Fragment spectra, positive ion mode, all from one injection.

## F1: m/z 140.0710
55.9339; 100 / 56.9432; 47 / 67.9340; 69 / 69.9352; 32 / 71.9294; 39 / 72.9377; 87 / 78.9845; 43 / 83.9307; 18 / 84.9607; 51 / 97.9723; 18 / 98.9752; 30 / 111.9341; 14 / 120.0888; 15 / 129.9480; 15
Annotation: Tentative composition C7H10NO2+. Much of the strong signal is not assigned to this ion. Retention time: 14.1 min.

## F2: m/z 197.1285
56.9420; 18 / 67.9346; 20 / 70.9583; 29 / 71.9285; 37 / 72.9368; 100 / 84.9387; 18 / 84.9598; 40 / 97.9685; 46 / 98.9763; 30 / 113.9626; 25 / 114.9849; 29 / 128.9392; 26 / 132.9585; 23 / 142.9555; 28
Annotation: Tentative composition C10H17N2O2+. Much of the strong signal is not assigned to this ion. Retention time: 14.0 min.

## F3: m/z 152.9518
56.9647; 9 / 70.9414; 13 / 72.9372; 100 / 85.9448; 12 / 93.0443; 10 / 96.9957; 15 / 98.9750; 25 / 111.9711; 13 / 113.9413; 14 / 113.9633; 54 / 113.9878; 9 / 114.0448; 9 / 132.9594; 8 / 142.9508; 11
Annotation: No annotation. Retention time: 13.9 min.

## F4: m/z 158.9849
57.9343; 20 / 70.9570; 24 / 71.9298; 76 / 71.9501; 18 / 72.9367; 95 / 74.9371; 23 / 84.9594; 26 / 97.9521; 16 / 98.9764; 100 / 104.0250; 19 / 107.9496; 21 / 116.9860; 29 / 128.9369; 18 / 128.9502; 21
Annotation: No annotation. Retention time: 14.1 min.

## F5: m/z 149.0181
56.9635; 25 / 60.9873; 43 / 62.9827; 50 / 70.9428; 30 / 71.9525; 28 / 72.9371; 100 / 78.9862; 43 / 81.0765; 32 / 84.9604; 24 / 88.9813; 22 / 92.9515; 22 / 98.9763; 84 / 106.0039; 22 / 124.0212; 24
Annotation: Unassigned. Retention time: 14.0 min.

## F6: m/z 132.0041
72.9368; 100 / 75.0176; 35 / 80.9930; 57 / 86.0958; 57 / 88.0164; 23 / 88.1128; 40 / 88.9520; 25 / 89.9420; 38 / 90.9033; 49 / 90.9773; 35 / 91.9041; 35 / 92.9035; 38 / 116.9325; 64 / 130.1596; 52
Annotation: Unassigned. Retention time: 14.0 min.

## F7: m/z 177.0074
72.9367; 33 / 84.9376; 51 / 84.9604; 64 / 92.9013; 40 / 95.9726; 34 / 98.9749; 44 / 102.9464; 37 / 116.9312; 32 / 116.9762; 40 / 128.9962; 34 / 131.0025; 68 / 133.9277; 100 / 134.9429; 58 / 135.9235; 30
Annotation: Neutral losses: CH2O2 to 131.0025. Retention time: 13.9 min.

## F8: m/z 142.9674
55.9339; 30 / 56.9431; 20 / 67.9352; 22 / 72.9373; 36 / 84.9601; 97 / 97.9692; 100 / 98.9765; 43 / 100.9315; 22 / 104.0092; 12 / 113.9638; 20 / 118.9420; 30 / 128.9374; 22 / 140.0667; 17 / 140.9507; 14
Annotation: Neutral losses: C2H5NO2 to 67.9352. Retention time: 14.0 min.

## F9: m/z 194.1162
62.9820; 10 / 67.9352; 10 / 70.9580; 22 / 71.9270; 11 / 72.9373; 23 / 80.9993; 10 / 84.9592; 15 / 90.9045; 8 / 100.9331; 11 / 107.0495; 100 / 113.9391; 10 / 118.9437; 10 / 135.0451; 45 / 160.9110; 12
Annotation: Tentative composition C11H16NO2+. This spectrum alone may not be enough to confirm it. Retention time: 14.0 min.
Assigned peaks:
107.0495 C7H7O+ (C4H9NO lost)
135.0451 C8H7O2+ (C3H9N lost)

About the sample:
Species: Penicillium camemberti
MS platform: impact
Treatment: monoculture (no partner)
Strain: SAM3
Medium: cheese curd agar
Project: Fungi IKproject pooledbiologicalreplicates MS2
